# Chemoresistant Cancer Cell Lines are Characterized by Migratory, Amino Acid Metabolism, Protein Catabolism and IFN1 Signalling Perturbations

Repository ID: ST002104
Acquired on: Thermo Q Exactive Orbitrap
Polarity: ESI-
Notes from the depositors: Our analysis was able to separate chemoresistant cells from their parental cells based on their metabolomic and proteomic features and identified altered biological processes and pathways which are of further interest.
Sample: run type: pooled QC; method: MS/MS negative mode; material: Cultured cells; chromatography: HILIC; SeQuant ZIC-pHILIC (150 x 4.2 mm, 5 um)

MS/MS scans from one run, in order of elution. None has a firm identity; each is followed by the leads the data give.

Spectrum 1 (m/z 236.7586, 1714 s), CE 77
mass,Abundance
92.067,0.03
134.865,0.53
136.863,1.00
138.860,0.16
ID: Reads as inorganic or metal-containing ion.

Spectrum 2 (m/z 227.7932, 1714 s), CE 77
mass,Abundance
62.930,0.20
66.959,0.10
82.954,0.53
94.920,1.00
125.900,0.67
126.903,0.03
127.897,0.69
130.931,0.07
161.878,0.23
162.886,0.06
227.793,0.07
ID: Reads as inorganic or metal-containing ion.

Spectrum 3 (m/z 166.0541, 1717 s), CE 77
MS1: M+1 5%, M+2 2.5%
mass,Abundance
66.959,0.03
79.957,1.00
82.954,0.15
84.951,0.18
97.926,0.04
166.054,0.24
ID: Tentative formulas, best first: C5H12NO3S- (40% of fragment height). Top candidate: [M-H]- of C5H13NO3S.

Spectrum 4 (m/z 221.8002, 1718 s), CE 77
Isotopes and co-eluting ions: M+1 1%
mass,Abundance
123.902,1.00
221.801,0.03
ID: Reads as inorganic or metal-containing ion.

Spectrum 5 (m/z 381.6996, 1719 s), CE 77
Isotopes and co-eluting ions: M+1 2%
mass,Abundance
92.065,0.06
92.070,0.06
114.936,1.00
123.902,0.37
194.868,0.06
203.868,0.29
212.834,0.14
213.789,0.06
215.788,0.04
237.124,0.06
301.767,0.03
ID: Reads as inorganic or metal-containing ion.

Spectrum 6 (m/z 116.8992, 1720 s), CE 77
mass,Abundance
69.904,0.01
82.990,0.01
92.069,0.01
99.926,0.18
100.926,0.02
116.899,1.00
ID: Reads as inorganic or metal-containing ion.

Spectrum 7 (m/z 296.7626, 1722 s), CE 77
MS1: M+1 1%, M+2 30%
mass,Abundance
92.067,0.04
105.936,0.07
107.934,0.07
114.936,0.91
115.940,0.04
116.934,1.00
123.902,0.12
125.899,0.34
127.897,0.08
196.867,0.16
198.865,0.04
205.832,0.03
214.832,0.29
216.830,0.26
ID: Reads as inorganic or metal-containing ion.

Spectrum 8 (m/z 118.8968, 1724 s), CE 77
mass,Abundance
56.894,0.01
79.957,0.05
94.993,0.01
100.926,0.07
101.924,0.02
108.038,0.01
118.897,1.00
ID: Reads as inorganic or metal-containing ion.

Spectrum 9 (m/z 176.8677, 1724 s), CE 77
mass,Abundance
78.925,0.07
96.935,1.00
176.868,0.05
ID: Reads as inorganic or metal-containing ion.

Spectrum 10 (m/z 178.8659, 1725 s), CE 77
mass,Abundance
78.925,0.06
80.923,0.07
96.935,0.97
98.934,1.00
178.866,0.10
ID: Reads as inorganic or metal-containing ion.

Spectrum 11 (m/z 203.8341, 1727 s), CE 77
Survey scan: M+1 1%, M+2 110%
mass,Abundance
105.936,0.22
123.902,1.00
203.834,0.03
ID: Reads as inorganic or metal-containing ion.

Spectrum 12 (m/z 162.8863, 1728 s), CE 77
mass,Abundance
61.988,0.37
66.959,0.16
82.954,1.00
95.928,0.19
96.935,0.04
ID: Reads as inorganic or metal-containing ion.

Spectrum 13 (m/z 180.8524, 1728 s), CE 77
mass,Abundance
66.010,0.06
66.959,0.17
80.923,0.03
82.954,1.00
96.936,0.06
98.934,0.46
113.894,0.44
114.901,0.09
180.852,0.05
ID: Reads as inorganic or metal-containing ion.

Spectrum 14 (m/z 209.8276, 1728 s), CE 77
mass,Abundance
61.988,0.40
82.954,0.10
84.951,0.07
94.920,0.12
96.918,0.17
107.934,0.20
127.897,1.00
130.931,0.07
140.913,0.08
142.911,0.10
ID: Reads as inorganic or metal-containing ion.

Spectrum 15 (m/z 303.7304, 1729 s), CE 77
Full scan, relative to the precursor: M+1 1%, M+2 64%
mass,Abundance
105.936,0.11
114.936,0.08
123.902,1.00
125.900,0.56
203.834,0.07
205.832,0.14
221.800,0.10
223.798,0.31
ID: Reads as inorganic or metal-containing ion.
